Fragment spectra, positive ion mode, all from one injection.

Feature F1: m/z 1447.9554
strong (>30%): 274.9688 [C3H10NaO9P2+]
medium (5-30%): 601.5183 575.5026 573.4865 256.9583 [C3H8NaO8P2+] 195.0027 [C3H9NaO6P+] 176.9920 [C3H7NaO5P+] 135.1166 [C10H15+] 121.1010 [C9H13+] 109.1009 [C8H13+] 95.0851 [C7H11+]
weak (<5%): 599.5028 263.2362 149.1324 123.1166 [C9H15+] 107.0852 [C8H11+] 97.1007 93.0695 [C7H9+]
Assignment: Best ion formula, uncertain: C79H142NaO17P2+. Estimated probability 0.66. tR 65.3 min.

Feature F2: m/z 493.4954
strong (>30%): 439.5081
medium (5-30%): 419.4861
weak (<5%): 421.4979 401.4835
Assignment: Best ion formula, uncertain: C33H65O2+. A better scan would help confirm this. Much of the strong signal is not assigned to this ion. tR 64.9 min.

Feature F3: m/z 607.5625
strong (>30%): 607.5651 [C39H75O4+ precursor]
medium (5-30%): 267.2681 [C18H35O+] 137.1324 [C10H17+] 123.1166 [C9H15+] 111.1166 [C8H15+] 109.1009 [C8H13+] 97.1008 [C7H13+] 95.0852 [C7H11+]
weak (<5%): 495.2654 268.2711 249.2573 [C18H33+] 193.1948 179.1793 165.1638 [C12H21+] 151.1480 [C11H19+] 125.1324 [C9H17+] 110.1043 96.0886
Assignment: Composition C39H75O4+; not identified further. Class: Glycerolipids. Estimated probability 1.00. tR 65.2 min.

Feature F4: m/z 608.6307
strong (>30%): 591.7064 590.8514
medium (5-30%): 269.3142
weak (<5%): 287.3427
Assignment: Best ion formula, uncertain: C40H82NO2+. Much of the strong signal is not assigned to this ion. tR 65.5 min.

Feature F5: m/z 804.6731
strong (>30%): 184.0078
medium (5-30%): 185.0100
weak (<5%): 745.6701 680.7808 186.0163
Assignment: Best ion formula, uncertain: C46H93NO7P+. The selected precursor is its M+2 isotope peak. tR 64.6 min.

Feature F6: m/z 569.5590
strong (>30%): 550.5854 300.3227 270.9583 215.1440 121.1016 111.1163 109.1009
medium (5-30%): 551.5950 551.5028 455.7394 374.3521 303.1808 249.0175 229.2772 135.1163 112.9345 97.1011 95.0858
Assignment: Small ions: 135.1163 C10H15+, 121.1016 C9H13+, 111.1163 C8H15+, 109.1009 C8H13+, 97.1011 C7H13+, 95.0858 C7H11+. tR 65.1 min.

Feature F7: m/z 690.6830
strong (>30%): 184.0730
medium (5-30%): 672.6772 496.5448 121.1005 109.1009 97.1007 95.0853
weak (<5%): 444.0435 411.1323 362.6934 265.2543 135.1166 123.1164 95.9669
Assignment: Small ions: 121.1005 C9H13+, 109.1009 C8H13+, 97.1007 C7H13+, 95.0853 C7H11+. tR 64.1 min.

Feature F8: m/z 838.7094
strong (>30%): 676.7327 [C46H94NO+] 658.7217 [C46H92N+]
medium (5-30%): 779.6965 660.7409 646.7245 [C45H92N+]
weak (<5%): 659.3582 292.2867
Assignment: Likely formula C50H95NO8 ([M+H]+, ion C50H96NO8+). Class: Sphingolipids. A better scan would help confirm this. Estimated probability 0.91. tR 64.7 min.

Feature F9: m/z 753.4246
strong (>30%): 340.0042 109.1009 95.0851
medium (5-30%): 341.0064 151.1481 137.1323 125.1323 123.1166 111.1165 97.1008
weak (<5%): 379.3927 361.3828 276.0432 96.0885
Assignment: Small ions: 151.1481 C11H19+, 137.1323 C10H17+, 125.1323 C9H17+, 123.1166 C9H15+, 111.1165 C8H15+, 109.1009 C8H13+, 97.1008 C7H13+, 95.0851 C7H11+. tR 64.2 min.

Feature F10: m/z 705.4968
strong (>30%): 705.4991 [C45H70O4P+ precursor] 579.3591 [C36H52O4P+] 453.2184 [C27H34O4P+]
medium (5-30%): 580.3624 454.2221 327.0778 [C18H16O4P+] 184.0731
Assignment: Best ion formula, uncertain: C45H70O4P+. A better scan would help confirm this. Estimated probability 0.71. tR 64.9 min.
Ranked candidates for C45H69O4P [M+H]+: 0.05 tris(4-nonylphenyl) phosphate, CCCCCCCCCc1ccc(OP(=O)(Oc2ccc(CCCCCCCCC)cc2)Oc2ccc(CCCCCCCCC)cc2)cc1 | 0.05 tris(2-nonylphenyl) phosphate, CCCCCCCCCc1ccccc1OP(=O)(Oc1ccccc1CCCCCCCCC)Oc1ccccc1CCCCCCCCC | 0.90 none of these

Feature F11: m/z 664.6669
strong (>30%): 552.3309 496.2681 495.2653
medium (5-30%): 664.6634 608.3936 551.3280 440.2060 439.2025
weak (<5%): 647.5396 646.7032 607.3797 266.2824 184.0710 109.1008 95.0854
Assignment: Reads as inorganic or metal-containing ion. A better scan would help confirm this. Estimated probability 0.78. tR 64.2 min.

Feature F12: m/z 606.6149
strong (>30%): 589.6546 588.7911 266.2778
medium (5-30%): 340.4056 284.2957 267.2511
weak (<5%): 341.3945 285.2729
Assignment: Composition C40H80NO2+; not identified further. A better scan would help confirm this. Much of the strong signal is not assigned to this ion. tR 64.1 min.

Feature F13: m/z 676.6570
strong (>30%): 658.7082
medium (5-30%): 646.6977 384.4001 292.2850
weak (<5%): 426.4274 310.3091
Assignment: Reads as inorganic or metal-containing ion. A better scan would help confirm this. Estimated probability 0.78. tR 64.6 min.

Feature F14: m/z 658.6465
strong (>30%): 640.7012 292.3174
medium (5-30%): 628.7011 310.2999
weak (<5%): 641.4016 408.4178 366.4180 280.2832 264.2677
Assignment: Composition C44H84NO2+; not identified further. A better scan would help confirm this. Much of the strong signal is not assigned to this ion. tR 65.5 min.

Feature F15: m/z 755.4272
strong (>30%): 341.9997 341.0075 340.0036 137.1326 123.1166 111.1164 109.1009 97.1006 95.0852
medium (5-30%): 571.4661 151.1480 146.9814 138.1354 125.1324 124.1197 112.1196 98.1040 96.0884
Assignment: Small ions: 151.1480 C11H19+, 137.1326 C10H17+, 125.1324 C9H17+, 123.1166 C9H15+, 111.1164 C8H15+, 109.1009 C8H13+, 97.1006 C7H13+, 95.0852 C7H11+. tR 64.3 min.

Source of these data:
Species: Homo sapiens
Mass spectrometer: LTQ Orbitrap Velos
Time: 7 hours
Material: Calu-3 2B4 cells
Method: lipidomics, positive mode
Treatment: MERS-CoV delta35 mutant infection
Dataset: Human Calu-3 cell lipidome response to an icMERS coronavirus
